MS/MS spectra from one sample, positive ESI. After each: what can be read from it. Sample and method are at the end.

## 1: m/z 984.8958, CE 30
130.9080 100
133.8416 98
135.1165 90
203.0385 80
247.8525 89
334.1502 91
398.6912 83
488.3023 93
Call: Best ion formula, uncertain: C63H118NO6+. Much of the strong signal is not assigned to this ion. It comes off at 1286 s.

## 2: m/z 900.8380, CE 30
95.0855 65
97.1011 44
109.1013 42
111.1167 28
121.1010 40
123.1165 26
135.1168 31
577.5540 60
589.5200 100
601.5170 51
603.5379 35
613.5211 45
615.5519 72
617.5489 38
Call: Best ion formula, uncertain: C58H110NO5+. Class: Glycerolipids. Estimated probability 0.80. It comes off at 1286 s.
Peaks:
95.0855: C7H11+
97.1011: C7H13+
109.1013: C8H13+
111.1167: C8H15+
121.1010: C9H13+
123.1165: C9H15+
135.1168: C10H15+
577.5540: C38H73O3+
601.5170: C39H69O4+
617.5489: C40H73O4+

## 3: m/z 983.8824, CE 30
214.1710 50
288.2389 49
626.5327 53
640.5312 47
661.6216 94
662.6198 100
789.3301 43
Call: Composition C63H116NO6+; not identified further. The selected precursor is its M+1 isotope peak. It comes off at 1287 s.

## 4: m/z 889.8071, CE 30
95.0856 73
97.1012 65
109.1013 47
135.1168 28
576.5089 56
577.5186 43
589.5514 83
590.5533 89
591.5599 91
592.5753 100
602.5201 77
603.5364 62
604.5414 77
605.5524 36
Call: Best ion formula, uncertain: C56H106NO6+. The selected precursor is its M+1 isotope peak. The spectrum may be mixed. It comes off at 1287 s.

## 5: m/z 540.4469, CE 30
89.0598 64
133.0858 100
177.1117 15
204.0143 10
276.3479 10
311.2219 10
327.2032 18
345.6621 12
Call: Tentatively CCCCCCCCCCCCCCOCCOCCOCCOCCOCCOCCOCCO or a related isomer (C28H58O8, [M+NH4]+). Class: Organooxygen compounds. Estimated probability 0.58. It comes off at 1287 s.
Ranked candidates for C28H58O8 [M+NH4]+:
CCCCCCCCCCCCCCOCCOCCOCCOCCOCCOCCOCCO, p=58%
none of these, p=42%

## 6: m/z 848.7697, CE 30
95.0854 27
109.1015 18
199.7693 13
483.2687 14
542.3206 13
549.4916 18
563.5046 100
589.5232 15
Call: Composition C53H102NO6+; not identified further. The spectrum may be mixed. It comes off at 1287 s.

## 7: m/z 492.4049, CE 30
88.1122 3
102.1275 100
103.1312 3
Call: Best ion formula, uncertain: C30H54NO4+. Estimated probability 0.65. It comes off at 1288 s.
Peaks:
102.1275: C6H16N+

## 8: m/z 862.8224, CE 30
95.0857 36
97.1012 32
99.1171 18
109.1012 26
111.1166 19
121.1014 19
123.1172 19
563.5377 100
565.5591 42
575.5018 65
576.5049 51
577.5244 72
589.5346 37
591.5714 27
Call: Best ion formula, uncertain: C55H108NO5+. A better scan would help confirm this. It comes off at 1288 s.

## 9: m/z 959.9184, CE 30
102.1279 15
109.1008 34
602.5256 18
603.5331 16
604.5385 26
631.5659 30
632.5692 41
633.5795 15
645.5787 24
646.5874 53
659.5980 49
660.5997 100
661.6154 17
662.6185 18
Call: Low-mass fragments fit 109.1008 C8H13+, 102.1279 C6H16N+. The spectrum may be mixed. It comes off at 1288 s.

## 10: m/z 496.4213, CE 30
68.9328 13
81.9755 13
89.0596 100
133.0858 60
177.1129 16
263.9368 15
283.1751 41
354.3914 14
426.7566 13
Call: Likely formula C26H54O7 ([M+NH4]+, ion C26H58NO7+). Estimated probability 0.89. It comes off at 1288 s.
Ranked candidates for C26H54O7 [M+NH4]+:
3,6,9,12,15,18-Hexaoxadotriacontan-1-ol, CCCCCCCCCCCCCCOCCOCCOCCOCCOCCOCCO, p=30%
CCCCCCCCCCCCC(C)OCCOCCOCCOCCOCCOCCO (in silico), p=7%
none of these, p=63%
Peaks:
283.1751: C12H27O7+

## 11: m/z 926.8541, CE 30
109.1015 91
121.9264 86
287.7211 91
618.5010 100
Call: Best ion formula, uncertain: C60H112NO5+. A better scan would help confirm this. Much of the strong signal is not assigned to this ion. It comes off at 1288 s.

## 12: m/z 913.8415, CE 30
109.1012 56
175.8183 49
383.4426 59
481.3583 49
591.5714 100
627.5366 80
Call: Best ion formula, uncertain: C59H110NO5+. The selected precursor is its M+1 isotope peak. It comes off at 1288 s.

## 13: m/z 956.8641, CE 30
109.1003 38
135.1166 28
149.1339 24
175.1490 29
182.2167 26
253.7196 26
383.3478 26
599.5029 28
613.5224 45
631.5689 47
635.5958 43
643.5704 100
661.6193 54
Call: Composition C61H114NO6+; not identified further. It comes off at 1289 s.

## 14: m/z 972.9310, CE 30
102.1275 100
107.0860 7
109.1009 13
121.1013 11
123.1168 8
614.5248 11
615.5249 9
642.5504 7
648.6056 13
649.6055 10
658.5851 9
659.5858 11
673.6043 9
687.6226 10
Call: Low-mass fragments fit 123.1168 C9H15+, 121.1013 C9H13+, 109.1009 C8H13+, 102.1275 C6H16N+. The spectrum may be mixed. It comes off at 1289 s.

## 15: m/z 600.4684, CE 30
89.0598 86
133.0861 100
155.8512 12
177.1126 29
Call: Likely Polidocanol, CCCCCCCCCCCCOCCOCCOCCOCCOCCOCCOCCOCCOCCO or a close isomer (C30H62O10, [M+NH4]+). Class: Organooxygen compounds. Estimated probability 0.82. It comes off at 1290 s.
Ranked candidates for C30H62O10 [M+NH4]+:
Polidocanol, CCCCCCCCCCCCOCCOCCOCCOCCOCCOCCOCCOCCOCCO, p=82%
none of these, p=18%
Peaks:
89.0598: C4H9O2+
133.0861: C6H13O3+
177.1126: C8H17O4+

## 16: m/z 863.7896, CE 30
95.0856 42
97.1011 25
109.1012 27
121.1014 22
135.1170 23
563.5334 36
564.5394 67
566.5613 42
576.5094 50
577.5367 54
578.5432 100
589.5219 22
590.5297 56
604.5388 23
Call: Best ion formula, uncertain: C54H104NO6+. The selected precursor is its M+1 isotope peak. The spectrum may be mixed. It comes off at 1290 s.

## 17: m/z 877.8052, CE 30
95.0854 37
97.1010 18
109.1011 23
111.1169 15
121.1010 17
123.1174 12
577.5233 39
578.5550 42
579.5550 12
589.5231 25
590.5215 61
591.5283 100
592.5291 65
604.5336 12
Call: Composition C55H106NO6+; not identified further. The selected precursor is its M+1 isotope peak. The spectrum may be mixed. It comes off at 1290 s.

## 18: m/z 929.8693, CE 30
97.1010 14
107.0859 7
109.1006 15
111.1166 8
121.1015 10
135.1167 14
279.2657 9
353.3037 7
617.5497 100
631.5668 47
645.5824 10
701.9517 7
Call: Best ion formula, uncertain: C60H114NO5+. It comes off at 1290 s.

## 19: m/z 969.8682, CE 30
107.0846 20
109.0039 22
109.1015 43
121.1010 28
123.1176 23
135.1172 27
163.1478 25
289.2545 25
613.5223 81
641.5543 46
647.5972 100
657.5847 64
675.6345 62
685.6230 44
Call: Best ion formula, uncertain: C62H114NO6+. The selected precursor is its M+1 isotope peak. It comes off at 1290 s.

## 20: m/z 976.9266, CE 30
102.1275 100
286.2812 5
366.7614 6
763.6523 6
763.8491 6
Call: Best ion formula, uncertain: C62H122NO6+. Class: Glycerolipids. Estimated probability 0.72. It comes off at 1291 s.

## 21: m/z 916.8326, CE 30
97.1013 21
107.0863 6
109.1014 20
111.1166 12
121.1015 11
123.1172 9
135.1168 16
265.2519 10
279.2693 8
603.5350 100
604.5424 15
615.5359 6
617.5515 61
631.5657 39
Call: Best ion formula, uncertain: C58H110NO6+. The spectrum may be mixed. It comes off at 1291 s.
Peaks:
97.1013: C7H13+
107.0863: C8H11+
109.1014: C8H13+
111.1166: C8H15+
121.1015: C9H13+
123.1172: C9H15+
135.1168: C10H15+
265.2519: C18H33O+
603.5350: C39H71O4+
604.5424: C39H72O4+•
631.5657: C41H75O4+

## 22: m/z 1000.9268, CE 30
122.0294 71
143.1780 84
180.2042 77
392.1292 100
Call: Best ion formula, uncertain: C64H122NO6+. It comes off at 1291 s.

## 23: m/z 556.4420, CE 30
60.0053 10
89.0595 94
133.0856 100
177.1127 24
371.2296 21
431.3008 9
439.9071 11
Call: Likely Octaethylene glycol monododecyl ether, CCCCCCCCCCCCOCCOCCOCCOCCOCCOCCOCCOCCO or a close isomer (C28H58O9, [M+NH4]+). Class: Organooxygen compounds. Estimated probability 0.74. It comes off at 1291 s.
Ranked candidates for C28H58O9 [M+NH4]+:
Octaethylene glycol monododecyl ether, CCCCCCCCCCCCOCCOCCOCCOCCOCCOCCOCCOCCO, p=74%
none of these, p=26%
Peaks:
89.0595: C4H9O2+
133.0856: C6H13O3+
177.1127: C8H17O4+

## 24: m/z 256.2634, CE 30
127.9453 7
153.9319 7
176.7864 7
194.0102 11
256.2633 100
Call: Best ion formula, uncertain: C16H34NO+. May be an in-source fragment. It comes off at 1291 s.

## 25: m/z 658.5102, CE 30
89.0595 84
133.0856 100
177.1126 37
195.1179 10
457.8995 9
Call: Likely formula C33H68O11 ([M+NH4]+, ion C33H72NO11+). Class: Organooxygen compounds. Estimated probability 0.84. It comes off at 1291 s.
Ranked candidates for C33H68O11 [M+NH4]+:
C13-Alcohol-10-ethoxylate, CCCCCCCCCCCCCOCCOCCOCCOCCOCCOCCOCCOCCOCCOCCO, p=22%
none of these, p=78%
Peaks:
89.0595: C4H9O2+
133.0856: C6H13O3+
177.1126: C8H17O4+

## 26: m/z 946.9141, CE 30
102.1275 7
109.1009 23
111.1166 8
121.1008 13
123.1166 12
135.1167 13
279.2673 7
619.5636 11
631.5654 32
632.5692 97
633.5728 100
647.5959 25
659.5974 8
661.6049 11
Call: Low-mass fragments fit 135.1167 C10H15+, 123.1166 C9H15+, 121.1008 C9H13+, 111.1166 C8H15+, 109.1009 C8H13+, 102.1275 C6H16N+. The spectrum may be mixed. It comes off at 1291 s.

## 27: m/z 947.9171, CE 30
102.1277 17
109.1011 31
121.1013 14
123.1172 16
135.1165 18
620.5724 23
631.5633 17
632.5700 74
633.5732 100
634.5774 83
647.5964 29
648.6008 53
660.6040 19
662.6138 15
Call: Low-mass fragments fit 135.1165 C10H15+, 121.1013 C9H13+, 109.1011 C8H13+, 102.1277 C6H16N+. The spectrum may be mixed. It comes off at 1291 s.

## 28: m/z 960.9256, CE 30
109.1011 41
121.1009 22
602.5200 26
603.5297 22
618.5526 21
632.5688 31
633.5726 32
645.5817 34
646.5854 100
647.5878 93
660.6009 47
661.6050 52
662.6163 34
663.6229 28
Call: Low-mass fragments fit 121.1009 C9H13+, 109.1011 C8H13+. The spectrum may be mixed. It comes off at 1291 s.

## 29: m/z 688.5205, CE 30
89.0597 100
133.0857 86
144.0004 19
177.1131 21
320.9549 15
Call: Tentatively CCCCCCCCCCCCOCCOCCOCCOCCOCCOCCOCCOCCOCCOCCOCCO or a related isomer (C34H70O12, [M+NH4]+). Class: Organooxygen compounds. Estimated probability 0.68. It comes off at 1292 s.
Ranked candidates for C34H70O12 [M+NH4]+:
CCCCCCCCCCCCOCCOCCOCCOCCOCCOCCOCCOCCOCCOCCOCCO, p=68%
none of these, p=32%
Peaks:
89.0597: C4H9O2+
133.0857: C6H13O3+

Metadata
Instrument: Thermo Orbitrap ID-X Tribrid
Study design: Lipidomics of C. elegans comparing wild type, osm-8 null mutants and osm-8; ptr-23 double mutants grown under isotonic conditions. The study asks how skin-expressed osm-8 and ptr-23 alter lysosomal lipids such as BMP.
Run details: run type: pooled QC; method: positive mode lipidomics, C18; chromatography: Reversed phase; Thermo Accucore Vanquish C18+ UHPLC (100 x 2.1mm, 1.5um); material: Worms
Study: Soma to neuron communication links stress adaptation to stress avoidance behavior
